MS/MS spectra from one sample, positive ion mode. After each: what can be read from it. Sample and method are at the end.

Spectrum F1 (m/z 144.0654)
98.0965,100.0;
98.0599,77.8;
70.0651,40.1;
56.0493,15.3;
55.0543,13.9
C6H10NO3+; most likely C6H9NO3 as [M+H]+. No structure assigned. (p = 0.85). Retention 0.1 min. Collision energy 50.
Possible structures (probability): 13% O=C1CCCC(C(=O)O)N1 as [M+H]+; 6% Aminoadipate, NC(CCCC(=O)O)C(=O)O as [M+H-H2O]+; 81% not listed
Annotated peaks: 55.0543 C4H7+; 56.0493 C3H6N+; 70.0651 C4H8N+; 98.0599 C5H8NO+

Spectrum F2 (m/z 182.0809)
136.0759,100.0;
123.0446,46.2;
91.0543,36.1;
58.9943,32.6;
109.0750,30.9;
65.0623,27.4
Likely Tyrosine, NC(Cc1ccc(O)cc1)C(=O)O (C9H11NO3, [M+H]+). Likely class: Carboxylic acids and derivatives. (p = 0.87). Retention 0.1 min. Collision energy 50.
Possible structures for C9H11NO3 [M+H]+ (probability): 87% Tyrosine, NC(Cc1ccc(O)cc1)C(=O)O; 13% not listed
Annotated peaks: 91.0543 C7H7+ benzyl/tropylium; 123.0446 C7H7O2+; 136.0759 C8H10NO+ tyrosine immonium

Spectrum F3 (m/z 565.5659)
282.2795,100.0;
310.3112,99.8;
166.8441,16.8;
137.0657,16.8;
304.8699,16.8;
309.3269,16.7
Tentative composition C36H73N2O2+. Retention 0.1 min. Collision energy 50.

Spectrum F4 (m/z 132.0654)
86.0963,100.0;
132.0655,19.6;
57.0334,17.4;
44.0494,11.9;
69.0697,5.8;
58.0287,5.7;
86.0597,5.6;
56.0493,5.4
The ion is C5H10NO3+. Much of the strong signal is not assigned to this ion. The spectrum may be mixed. Retention 0.0 min. Collision energy 50.

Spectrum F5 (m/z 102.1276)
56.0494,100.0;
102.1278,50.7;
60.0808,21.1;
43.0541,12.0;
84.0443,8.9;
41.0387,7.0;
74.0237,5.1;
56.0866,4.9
The ion is C6H16N+. Retention 0.1 min. Collision energy 50.

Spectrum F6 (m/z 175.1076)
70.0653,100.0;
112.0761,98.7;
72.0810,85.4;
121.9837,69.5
The ion is C7H15N2O3+. (p = 1.00). Retention 0.1 min. Collision energy 50.
Possible structures for C7H11NO3 [M+NH4]+ (probability): 30% N-acetylproline, CC(=O)N1CCCC1C(=O)O; 70% not listed
Annotated peaks: 70.0653 C4H8N+; 72.0810 C4H10N+; 112.0761 C6H10NO+

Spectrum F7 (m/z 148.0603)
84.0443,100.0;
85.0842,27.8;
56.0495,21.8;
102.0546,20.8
[M+H]+ of C5H9NO4; a weak lead is glutamic acid, NC(CCC(=O)O)C(=O)O or something close to it. Likely class: Carboxylic acids and derivatives. (p = 0.54) The spectrum may be mixed. Retention 0.1 min. Collision energy 50.
Possible structures for C5H9NO4 [M+H]+ (probability): 43% glutamic acid, NC(CCC(=O)O)C(=O)O; 57% not listed
Annotated peaks: 56.0495 C3H6N+; 84.0443 C4H6NO+; 102.0546 C4H8NO2+

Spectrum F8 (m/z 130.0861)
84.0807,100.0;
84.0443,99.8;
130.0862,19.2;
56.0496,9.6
[M+H]+ of C6H11NO2; best candidate, uncertain: Pipecolic acid, O=C(O)C1CCCCN1. Likely class: Carboxylic acids and derivatives. (p = 0.70) The spectrum may be mixed. Retention 0.1 min. Collision energy 50.
Possible structures for C6H11NO2 [M+H]+ (probability): 70% Pipecolic acid, O=C(O)C1CCCCN1; 30% not listed
Annotated peaks: 56.0496 C3H6N+; 84.0443 C4H6NO+; 84.0807 C5H10N+; 130.0862 precursor

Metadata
Organism: Escherichia coli
MS platform: Thermo Orbitrap Exploris 240
Material: culture supernatant
Time: 2 h
Treatment: untreated growth control
Strain: clinical isolate
Sample: sample source: E coli bacteria medium supernatant; timepoint: 2h
Title: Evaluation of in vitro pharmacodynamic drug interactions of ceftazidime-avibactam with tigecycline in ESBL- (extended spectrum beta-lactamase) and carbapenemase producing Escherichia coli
